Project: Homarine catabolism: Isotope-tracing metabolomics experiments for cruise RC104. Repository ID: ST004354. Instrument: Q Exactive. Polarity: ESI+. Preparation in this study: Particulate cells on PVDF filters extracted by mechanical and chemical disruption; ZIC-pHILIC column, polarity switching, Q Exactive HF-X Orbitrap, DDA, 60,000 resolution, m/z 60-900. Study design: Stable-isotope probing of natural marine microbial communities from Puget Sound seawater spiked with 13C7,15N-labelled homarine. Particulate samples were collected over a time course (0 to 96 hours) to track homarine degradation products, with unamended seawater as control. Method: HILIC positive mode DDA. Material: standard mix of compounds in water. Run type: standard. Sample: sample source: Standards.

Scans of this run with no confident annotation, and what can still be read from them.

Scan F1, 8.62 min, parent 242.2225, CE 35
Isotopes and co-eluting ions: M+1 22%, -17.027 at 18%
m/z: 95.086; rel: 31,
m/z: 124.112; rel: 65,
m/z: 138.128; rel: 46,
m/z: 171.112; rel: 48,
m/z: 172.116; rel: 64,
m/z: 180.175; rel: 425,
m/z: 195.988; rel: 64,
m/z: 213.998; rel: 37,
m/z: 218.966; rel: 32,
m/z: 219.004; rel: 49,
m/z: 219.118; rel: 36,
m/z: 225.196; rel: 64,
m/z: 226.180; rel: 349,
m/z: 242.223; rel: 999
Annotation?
Precursor loses NH3 to 225.196. Low-mass fragments fit 138.128 C9H16N+, 124.112 C8H14N+, 95.086 C7H11+.

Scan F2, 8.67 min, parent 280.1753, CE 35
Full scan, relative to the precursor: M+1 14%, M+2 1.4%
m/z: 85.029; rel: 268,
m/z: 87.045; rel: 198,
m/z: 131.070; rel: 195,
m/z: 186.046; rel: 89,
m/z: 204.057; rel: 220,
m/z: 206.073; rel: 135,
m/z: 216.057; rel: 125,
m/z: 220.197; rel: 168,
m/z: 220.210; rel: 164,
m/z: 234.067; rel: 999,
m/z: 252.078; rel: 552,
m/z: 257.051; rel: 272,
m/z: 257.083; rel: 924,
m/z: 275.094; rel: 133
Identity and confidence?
Low-mass fragments fit 131.070 C6H11O3+, 87.045 C4H7O2+.

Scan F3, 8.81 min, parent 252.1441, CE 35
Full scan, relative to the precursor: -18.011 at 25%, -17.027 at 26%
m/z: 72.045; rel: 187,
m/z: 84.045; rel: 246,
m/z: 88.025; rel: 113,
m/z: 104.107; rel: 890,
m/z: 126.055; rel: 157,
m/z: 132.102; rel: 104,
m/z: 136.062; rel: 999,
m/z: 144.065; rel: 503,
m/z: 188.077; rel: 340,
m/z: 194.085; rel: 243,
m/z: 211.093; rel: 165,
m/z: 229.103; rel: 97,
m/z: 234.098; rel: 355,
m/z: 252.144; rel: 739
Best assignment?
Best ion formula, uncertain: C10H22NO6+. The call may need more than this one scan.

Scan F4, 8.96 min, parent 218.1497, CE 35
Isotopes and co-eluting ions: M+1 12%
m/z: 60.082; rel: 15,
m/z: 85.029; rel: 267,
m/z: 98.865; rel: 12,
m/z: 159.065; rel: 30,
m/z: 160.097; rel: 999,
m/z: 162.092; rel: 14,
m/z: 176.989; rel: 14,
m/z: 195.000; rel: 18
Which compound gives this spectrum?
Ranked ion formulas (unconfirmed): C9H20N3O3+ 0.81. Assuming C9H20N3O3+: peaks explained: 160.097 C7H14NO3+, 85.029 C4H5O2+.

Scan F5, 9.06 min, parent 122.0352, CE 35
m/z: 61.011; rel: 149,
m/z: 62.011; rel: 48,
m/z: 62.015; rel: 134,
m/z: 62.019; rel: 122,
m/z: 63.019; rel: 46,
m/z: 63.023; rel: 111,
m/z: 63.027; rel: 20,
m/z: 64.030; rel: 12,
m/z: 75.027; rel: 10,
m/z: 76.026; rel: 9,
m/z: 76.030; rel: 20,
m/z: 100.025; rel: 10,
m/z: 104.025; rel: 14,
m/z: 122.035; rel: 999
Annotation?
Ion formula C4H9O2S+; adduct and structure open. What was isolated is the M+1 isotope of that ion. The spectrum may be mixed.

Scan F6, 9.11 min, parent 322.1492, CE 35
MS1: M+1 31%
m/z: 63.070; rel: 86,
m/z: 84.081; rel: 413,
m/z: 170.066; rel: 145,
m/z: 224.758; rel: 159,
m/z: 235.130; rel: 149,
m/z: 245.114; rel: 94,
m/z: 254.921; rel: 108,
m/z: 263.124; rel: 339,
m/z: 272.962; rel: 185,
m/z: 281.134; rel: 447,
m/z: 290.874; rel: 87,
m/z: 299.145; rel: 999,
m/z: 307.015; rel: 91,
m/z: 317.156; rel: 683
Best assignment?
Low-mass fragments fit 84.081 C5H10N+. Often a marker: 84.081 (lysine or pipecolate immonium); isomers are possible.

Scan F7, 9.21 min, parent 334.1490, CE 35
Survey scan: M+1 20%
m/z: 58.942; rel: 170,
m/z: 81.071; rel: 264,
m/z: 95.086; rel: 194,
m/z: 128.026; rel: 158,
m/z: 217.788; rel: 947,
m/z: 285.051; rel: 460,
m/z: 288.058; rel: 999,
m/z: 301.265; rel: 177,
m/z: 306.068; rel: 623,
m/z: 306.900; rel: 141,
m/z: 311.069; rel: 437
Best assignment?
Low-mass fragments fit 95.086 C7H11+, 81.071 C6H9+.

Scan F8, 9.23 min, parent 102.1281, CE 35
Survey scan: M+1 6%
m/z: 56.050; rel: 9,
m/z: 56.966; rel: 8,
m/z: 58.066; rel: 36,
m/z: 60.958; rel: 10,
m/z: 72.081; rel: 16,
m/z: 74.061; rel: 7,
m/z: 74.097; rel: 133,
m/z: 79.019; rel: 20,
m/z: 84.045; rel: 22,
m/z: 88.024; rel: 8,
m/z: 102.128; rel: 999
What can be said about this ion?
Likely Triethylamine, CCN(CC)CC (C6H15N, [M+H]+).
Fragment ions: 102.128 C6H16N+ precursor | 74.097 C4H12N+ | 72.081 C4H10N+ | 58.066 C3H8N+
Chance of each structure for C6H15N [M+H]+: Triethylamine, CCN(CC)CC: 0.79 | none of these: 0.21

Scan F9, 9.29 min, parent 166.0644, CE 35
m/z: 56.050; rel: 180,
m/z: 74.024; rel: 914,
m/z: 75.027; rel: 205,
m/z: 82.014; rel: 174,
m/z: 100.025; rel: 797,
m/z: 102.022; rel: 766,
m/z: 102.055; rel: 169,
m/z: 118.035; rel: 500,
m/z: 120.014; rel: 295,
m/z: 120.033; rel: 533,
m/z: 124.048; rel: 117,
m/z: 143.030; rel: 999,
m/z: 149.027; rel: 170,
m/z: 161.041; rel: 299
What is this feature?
Low-mass fragments fit 102.055 C4H8NO2+, 74.024 C2H4NO2+. The spectrum may be mixed.

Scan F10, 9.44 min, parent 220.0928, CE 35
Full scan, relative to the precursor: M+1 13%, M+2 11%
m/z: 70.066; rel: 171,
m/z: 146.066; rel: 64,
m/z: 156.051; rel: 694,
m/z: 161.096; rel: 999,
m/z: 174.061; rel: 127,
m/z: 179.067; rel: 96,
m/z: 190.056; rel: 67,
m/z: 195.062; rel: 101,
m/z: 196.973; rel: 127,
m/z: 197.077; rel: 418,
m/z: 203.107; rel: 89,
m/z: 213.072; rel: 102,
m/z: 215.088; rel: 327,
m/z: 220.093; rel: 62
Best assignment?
Low-mass fragments fit 161.096 C11H13O+.

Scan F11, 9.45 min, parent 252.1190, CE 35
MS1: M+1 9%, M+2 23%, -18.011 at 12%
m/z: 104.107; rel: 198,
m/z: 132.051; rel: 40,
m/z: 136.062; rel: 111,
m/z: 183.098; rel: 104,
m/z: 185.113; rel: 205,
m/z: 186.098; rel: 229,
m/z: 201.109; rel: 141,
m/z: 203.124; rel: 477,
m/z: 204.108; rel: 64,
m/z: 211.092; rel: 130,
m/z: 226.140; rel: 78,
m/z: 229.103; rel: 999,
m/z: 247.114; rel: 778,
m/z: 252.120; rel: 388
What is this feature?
Low-mass fragments fit 136.062 C5H6N5+.

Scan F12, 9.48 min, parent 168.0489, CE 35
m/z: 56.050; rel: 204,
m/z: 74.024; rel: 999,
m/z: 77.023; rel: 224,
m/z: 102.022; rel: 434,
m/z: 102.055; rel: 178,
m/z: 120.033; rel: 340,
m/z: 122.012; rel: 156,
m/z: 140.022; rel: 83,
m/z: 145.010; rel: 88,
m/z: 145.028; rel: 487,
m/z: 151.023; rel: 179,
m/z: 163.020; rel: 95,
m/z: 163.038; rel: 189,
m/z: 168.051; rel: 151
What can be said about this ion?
No confident match or formula. The spectrum may be mixed.

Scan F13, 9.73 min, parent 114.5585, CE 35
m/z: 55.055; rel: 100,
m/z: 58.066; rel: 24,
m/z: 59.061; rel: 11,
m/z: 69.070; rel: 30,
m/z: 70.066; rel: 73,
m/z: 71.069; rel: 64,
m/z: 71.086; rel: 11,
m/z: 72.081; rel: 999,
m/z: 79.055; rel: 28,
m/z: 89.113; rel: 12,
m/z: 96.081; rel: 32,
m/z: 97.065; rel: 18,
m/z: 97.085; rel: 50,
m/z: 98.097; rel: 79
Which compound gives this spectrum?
No confident match or formula.

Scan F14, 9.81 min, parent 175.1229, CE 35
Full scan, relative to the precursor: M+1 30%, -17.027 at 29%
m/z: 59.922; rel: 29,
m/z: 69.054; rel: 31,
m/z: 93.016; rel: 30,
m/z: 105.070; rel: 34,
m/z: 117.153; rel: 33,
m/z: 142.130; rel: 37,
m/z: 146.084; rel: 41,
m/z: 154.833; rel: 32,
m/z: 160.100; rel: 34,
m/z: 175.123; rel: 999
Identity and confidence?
Best ion formula, uncertain: C11H15N2+.

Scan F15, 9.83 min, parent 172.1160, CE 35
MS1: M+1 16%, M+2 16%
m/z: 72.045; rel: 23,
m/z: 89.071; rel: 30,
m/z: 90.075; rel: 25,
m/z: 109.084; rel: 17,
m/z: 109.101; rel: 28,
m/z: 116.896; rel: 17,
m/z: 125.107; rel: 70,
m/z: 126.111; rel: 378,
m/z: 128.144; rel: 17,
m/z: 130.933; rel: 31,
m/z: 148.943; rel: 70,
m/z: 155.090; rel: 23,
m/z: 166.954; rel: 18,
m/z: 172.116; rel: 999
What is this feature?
Ion formula C8H15N2O2+; adduct and structure open. What was isolated is the M+1 isotope of that ion.

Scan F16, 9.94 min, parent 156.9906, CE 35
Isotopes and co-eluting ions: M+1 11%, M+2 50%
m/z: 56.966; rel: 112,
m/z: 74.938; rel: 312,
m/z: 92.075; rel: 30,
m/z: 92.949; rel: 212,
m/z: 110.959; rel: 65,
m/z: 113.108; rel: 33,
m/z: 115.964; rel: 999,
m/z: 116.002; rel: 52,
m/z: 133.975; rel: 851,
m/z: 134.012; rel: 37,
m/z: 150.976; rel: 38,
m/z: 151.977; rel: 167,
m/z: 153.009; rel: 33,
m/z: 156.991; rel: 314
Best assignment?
Reads as inorganic or metal-containing ion.

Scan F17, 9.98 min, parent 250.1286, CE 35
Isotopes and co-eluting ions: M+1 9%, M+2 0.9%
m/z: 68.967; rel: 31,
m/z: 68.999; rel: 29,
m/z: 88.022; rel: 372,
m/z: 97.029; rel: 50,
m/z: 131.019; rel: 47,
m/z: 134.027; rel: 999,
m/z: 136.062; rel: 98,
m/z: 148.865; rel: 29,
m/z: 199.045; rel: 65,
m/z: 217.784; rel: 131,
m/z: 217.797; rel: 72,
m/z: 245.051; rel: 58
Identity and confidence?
Best ion formula, uncertain: C10H20NO6+. Another ion of the same compound would help confirm this. Some main peaks are unassigned, so the spectrum may be mixed.

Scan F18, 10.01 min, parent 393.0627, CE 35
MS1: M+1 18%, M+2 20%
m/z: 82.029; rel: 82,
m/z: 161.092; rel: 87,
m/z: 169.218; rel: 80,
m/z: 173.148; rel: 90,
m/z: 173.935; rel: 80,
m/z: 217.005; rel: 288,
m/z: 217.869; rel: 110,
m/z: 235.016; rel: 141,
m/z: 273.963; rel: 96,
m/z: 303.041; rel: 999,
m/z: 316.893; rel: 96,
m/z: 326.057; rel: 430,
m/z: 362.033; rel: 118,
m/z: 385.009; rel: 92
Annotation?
Low-mass fragments fit 82.029 C4H4NO+.

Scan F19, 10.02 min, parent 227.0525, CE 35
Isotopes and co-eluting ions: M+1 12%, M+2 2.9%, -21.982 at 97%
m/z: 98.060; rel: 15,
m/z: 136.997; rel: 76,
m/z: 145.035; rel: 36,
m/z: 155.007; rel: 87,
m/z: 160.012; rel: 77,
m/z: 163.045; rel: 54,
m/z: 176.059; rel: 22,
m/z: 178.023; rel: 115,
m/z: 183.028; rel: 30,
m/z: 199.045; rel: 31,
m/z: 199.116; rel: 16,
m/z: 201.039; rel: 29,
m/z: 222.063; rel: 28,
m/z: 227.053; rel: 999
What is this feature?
Ion formula C8H12NaO6+; adduct and structure open. Another ion of the same compound would help confirm this.

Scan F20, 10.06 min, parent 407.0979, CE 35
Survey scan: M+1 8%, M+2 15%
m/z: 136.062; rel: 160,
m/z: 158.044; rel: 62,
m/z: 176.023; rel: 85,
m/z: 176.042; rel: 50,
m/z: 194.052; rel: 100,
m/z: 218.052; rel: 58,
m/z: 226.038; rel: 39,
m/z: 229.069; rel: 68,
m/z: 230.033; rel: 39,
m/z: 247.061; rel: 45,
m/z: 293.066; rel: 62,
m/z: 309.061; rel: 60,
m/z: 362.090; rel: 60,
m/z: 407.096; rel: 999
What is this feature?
Low-mass fragments fit 136.062 C5H6N5+. Often a marker: 136.062 (protonated adenine); isomers are possible.

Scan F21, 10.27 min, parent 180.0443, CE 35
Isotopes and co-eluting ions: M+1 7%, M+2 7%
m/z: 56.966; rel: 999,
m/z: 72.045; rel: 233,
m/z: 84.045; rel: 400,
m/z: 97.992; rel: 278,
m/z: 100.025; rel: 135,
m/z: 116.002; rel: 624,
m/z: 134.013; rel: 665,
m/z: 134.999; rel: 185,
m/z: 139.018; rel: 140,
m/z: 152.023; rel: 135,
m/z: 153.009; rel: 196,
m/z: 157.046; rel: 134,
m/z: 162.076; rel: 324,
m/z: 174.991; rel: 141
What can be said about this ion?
Low-mass fragments fit 84.045 C4H6NO+, 72.045 C3H6NO+. Often a marker: 84.045 (glutamate or glutamine fragment); isomers are possible.

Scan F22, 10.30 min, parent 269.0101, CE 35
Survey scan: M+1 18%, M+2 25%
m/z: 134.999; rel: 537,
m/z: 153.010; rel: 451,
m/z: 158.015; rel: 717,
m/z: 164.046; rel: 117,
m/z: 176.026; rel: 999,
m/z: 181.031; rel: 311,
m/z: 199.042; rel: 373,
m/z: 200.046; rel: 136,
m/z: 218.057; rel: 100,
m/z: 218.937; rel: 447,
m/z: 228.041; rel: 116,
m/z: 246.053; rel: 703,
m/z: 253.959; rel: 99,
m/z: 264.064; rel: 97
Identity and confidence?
Reads as metal adduct ion.

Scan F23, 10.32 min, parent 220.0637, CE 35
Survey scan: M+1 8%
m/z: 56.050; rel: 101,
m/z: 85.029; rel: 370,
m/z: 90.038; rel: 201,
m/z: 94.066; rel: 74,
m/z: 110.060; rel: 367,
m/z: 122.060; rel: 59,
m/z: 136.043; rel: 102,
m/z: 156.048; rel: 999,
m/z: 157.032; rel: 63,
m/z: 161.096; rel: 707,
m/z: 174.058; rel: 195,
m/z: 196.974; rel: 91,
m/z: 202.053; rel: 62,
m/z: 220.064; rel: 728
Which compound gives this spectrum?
Best ion formula, uncertain: C8H14NO4S+. Class: Carboxylic acids and derivatives.
Fragment ions: 220.064 C8H14NO4S+ precursor | 174.058 C7H12NO2S+ | 157.032 C7H9O2S+ | 156.048 C7H10NOS+ | 136.043 C4H10NO2S+ | 122.060 C7H8NO+ | 110.060 C6H8NO+ | 94.066 C6H8N+ | 90.038 C3H8NS+ | 85.029 C4H5O2+ | 56.050 C3H6N+

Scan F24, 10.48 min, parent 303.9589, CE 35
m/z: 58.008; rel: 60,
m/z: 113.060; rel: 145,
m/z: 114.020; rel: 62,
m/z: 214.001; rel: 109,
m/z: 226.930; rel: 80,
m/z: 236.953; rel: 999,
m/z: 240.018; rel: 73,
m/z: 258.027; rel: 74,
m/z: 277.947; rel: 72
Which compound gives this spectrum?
Reads as inorganic or metal-containing ion. The spectrum may be mixed.

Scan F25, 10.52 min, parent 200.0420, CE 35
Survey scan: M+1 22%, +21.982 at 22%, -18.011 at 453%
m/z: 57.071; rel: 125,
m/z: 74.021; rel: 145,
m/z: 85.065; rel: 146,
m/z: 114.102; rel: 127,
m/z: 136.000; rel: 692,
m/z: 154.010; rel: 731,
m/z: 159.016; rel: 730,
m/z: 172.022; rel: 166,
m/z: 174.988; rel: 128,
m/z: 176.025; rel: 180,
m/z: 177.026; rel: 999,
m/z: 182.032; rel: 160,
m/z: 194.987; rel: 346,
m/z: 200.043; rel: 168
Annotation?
Precursor loses H2O to 182.032.

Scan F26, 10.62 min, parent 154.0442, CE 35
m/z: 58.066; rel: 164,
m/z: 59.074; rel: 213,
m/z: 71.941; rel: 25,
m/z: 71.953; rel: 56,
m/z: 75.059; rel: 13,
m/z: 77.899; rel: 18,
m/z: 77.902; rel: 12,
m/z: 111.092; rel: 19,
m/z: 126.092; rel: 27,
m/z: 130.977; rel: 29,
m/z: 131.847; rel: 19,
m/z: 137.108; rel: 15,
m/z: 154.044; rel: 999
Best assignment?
No confident match or formula.

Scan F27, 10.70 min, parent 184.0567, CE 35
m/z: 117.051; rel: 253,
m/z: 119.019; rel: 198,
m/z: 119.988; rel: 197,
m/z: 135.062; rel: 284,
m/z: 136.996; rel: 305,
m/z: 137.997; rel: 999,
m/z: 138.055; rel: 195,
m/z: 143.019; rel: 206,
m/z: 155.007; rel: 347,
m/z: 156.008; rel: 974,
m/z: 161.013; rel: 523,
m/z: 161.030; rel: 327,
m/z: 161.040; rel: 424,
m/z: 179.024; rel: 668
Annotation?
Unassigned. The spectrum may be mixed.

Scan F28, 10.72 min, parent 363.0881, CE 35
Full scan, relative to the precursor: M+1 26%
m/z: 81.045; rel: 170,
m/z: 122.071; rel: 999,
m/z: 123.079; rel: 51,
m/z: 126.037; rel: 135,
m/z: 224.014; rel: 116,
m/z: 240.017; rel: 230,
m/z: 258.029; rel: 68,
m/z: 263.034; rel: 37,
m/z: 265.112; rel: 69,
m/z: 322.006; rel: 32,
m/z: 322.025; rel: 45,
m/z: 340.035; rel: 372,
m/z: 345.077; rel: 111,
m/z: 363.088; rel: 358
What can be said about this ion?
Low-mass fragments fit 122.071 C6H8N3+, 81.045 C4H5N2+.

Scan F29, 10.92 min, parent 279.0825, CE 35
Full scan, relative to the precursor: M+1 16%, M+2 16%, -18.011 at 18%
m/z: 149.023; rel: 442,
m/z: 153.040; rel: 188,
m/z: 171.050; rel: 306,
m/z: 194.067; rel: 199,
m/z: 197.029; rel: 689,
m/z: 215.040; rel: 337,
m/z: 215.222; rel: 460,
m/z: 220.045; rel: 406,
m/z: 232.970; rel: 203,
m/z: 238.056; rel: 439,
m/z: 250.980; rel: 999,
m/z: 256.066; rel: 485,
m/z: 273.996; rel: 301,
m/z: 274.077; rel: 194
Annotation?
Not annotated.
